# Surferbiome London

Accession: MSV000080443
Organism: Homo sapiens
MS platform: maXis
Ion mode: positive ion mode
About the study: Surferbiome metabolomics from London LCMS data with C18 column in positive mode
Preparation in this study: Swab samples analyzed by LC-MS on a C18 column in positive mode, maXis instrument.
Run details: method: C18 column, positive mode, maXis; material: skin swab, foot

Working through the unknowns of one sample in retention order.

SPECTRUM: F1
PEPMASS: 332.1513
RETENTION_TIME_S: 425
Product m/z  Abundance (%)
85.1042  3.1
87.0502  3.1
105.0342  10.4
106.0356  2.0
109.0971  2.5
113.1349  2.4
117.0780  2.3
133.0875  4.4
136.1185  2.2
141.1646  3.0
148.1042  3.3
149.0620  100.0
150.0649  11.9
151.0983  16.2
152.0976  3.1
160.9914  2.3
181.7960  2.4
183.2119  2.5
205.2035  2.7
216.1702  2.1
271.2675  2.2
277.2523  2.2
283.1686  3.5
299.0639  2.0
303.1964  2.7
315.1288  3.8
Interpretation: The ion is C18H22NO5+. This scan alone may not settle the call. Much of the strong signal is not assigned to this ion.

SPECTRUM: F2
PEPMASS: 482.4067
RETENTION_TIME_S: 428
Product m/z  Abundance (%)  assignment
89.0614  18.1
117.0898  9.5  C6H13O2+
127.1534  9.6
133.0886  21.1
133.1110  5.7
166.0932  5.7
171.1057  5.9
177.1136  20.0
178.1153  5.8
179.1150  6.1
183.2112  8.5
188.1055  5.6
191.1274  5.6  C9H19O4+
221.1580  6.8
231.1224  6.4  C11H19O5+
232.1221  7.0
239.1493  8.1  C10H23O6+
240.1186  5.7
271.2672  7.9
283.1769  42.3
316.2857  7.1
319.0966  6.3
337.1027  9.6
373.2188  13.9
421.3652  8.5
465.3794  100.0  C25H53O7+ (loss of NH3)
466.3827  38.2
482.4065  73.1  precursor
Interpretation: Tentative composition C25H56NO7+. Class: Organooxygen compounds. This scan alone may not settle the call.

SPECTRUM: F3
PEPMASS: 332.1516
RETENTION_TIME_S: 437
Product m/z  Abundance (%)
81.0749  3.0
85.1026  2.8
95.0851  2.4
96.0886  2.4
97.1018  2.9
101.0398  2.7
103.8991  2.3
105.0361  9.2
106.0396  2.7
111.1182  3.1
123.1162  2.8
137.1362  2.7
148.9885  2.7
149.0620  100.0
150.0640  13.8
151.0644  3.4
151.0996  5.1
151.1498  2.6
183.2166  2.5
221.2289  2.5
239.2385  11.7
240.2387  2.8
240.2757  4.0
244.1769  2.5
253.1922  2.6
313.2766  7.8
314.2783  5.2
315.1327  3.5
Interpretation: The ion is C18H22NO5+. This scan alone may not settle the call. Much of the strong signal is not assigned to this ion.

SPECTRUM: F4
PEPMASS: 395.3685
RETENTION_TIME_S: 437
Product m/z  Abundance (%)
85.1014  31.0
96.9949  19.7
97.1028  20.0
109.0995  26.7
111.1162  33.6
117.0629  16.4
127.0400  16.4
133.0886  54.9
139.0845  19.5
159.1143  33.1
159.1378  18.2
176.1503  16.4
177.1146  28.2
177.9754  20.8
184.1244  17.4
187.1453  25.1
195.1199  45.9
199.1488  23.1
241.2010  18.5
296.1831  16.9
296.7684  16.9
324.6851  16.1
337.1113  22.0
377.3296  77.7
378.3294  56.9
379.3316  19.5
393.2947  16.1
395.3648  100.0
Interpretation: Tentative composition C29H47+. This scan alone may not settle the call. Much of the strong signal is not assigned to this ion.

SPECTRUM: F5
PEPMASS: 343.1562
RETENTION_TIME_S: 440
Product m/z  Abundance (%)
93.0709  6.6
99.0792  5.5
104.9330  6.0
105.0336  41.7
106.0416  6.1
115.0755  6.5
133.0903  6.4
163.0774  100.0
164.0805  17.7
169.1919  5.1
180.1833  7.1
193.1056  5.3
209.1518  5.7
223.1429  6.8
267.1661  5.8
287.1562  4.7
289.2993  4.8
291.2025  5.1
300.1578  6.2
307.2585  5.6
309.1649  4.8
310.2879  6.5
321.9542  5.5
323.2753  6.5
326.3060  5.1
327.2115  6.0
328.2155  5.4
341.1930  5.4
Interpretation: Tentative composition C20H23O5+. Much of the strong signal is not assigned to this ion.

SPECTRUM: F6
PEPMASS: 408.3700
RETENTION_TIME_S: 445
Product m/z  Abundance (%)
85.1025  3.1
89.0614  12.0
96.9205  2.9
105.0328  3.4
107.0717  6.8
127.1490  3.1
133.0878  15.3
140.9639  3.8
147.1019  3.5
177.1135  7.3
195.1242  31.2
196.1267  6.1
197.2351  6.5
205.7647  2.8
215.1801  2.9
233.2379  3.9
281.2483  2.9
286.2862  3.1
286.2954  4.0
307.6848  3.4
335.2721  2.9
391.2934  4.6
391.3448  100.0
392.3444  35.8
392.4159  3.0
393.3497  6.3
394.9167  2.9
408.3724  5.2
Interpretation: Tentative composition C22H50NO5+. This scan alone may not settle the call.

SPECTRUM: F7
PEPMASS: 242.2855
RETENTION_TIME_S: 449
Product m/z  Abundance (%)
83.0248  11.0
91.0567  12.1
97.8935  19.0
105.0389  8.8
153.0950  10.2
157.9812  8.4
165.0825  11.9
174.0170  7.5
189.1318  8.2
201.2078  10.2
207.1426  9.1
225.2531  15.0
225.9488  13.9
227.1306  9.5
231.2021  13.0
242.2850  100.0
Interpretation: Tentative composition C16H36N+. This scan alone may not settle the call.

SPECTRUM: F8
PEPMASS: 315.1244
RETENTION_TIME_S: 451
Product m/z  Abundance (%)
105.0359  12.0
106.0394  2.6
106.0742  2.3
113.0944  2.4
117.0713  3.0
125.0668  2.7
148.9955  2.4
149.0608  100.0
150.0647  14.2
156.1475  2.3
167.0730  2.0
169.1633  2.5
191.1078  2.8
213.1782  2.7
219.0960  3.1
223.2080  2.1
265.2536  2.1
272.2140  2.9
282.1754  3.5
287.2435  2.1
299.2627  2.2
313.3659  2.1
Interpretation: Tentative composition C18H19O5+. This scan alone may not settle the call.

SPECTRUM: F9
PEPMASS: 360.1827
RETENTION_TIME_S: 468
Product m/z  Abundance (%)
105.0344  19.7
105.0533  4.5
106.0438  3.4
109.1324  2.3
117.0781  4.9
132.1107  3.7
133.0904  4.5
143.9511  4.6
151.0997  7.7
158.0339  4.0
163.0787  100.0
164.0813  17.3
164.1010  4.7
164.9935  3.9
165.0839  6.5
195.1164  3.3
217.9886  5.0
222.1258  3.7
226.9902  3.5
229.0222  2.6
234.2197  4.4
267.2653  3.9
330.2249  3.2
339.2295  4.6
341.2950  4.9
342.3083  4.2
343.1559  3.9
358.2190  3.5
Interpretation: The ion is C20H26NO5+. This scan alone may not settle the call. Much of the strong signal is not assigned to this ion.

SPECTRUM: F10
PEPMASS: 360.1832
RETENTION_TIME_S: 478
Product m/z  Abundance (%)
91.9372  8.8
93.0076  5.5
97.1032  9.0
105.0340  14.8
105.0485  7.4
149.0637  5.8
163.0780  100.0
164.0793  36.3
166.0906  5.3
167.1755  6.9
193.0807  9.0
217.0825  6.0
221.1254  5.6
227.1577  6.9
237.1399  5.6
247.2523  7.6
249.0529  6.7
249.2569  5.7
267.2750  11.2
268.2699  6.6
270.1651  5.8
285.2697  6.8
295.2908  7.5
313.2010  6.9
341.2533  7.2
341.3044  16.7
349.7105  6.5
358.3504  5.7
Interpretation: Tentative composition C20H26NO5+. This scan alone may not settle the call. Much of the strong signal is not assigned to this ion.

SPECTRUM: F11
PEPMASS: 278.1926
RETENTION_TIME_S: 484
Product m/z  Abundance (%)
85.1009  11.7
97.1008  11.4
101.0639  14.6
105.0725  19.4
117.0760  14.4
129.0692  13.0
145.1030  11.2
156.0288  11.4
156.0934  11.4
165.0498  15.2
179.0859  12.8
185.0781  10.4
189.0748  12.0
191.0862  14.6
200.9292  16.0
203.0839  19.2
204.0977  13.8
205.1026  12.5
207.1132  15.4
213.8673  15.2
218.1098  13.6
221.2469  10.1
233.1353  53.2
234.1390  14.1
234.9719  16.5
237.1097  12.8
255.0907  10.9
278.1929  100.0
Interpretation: Small ions: 97.1008 C7H13+, 85.1009 C6H13+. No confident formula. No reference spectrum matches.

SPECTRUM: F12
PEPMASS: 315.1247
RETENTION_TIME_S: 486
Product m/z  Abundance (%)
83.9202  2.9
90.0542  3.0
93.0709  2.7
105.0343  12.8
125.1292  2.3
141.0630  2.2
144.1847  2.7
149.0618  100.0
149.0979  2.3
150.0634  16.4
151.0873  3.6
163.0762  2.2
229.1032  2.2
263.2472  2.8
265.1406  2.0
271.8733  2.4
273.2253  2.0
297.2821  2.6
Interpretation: Tentative composition C18H19O5+. This scan alone may not settle the call. Much of the strong signal is not assigned to this ion.

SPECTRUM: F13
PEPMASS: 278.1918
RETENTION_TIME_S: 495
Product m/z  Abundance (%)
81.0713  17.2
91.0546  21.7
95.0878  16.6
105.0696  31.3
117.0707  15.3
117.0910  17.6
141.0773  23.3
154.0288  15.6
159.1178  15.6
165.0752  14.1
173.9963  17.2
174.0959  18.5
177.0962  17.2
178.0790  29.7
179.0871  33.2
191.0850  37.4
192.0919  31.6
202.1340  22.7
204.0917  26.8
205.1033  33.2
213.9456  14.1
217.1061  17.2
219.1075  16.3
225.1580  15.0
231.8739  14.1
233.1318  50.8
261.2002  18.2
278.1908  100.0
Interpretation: The ion is C20H24N+.

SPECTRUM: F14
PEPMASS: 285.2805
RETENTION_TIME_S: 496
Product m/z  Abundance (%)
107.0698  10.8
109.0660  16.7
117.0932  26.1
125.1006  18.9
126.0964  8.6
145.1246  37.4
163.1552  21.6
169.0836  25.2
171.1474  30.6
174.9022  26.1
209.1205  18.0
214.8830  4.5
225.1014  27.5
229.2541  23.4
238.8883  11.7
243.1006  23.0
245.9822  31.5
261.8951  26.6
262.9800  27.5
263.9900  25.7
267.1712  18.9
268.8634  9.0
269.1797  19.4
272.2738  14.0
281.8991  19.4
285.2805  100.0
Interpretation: No confident formula. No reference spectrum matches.

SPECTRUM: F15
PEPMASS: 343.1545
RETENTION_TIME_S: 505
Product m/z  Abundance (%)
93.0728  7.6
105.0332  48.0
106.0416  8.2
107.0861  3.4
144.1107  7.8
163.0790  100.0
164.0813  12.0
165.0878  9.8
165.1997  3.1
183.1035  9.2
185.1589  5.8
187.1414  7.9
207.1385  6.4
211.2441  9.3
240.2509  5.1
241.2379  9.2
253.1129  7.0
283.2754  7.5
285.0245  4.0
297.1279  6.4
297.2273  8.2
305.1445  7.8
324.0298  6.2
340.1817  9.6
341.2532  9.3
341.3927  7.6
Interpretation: The ion is C20H23O5+. Much of the strong signal is not assigned to this ion.

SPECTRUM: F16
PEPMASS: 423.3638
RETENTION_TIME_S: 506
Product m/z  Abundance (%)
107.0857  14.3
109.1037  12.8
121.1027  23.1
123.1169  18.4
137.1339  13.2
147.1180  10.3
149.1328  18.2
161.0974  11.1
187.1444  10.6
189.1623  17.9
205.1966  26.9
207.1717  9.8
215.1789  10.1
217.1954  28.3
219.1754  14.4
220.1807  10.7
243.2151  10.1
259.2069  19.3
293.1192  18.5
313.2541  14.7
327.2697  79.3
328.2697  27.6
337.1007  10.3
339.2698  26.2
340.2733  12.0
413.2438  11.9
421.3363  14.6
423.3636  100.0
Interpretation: Small ions: 149.1328 C11H17+, 123.1169 C9H15+, 107.0857 C8H11+. No confident formula. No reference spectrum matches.

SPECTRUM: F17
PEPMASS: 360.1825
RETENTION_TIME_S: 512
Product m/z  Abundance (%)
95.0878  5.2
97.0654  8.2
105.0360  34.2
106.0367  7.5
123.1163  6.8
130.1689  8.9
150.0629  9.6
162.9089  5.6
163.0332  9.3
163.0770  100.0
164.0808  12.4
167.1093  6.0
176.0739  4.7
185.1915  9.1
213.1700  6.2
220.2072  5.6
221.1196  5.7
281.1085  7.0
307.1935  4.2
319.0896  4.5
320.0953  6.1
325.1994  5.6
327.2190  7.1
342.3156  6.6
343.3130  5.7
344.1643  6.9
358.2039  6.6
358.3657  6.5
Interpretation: Tentative composition C20H26NO5+.

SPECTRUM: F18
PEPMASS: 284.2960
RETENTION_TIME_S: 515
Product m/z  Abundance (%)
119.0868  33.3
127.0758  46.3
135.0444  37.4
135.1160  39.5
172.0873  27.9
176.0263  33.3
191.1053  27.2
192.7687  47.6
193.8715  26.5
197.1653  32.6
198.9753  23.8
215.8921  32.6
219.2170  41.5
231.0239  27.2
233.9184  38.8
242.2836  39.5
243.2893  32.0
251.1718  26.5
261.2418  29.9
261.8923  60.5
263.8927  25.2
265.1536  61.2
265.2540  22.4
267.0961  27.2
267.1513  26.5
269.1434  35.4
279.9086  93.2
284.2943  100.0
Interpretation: Tentative composition C18H38NO+. This scan alone may not settle the call. Much of the strong signal is not assigned to this ion.

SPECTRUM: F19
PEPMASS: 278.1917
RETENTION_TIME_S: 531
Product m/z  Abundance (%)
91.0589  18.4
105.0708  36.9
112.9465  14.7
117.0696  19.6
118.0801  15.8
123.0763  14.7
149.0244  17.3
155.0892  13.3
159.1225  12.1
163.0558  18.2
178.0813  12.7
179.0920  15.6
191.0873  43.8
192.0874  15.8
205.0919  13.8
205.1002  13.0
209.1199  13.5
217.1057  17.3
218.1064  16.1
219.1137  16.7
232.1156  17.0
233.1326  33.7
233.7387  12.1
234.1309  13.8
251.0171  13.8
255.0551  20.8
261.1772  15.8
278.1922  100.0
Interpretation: Neutral losses: C2H7N to 233.1326. Small ions: 159.1225 C6H15N4O+, 117.0696 C9H9+. No confident formula. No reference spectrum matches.
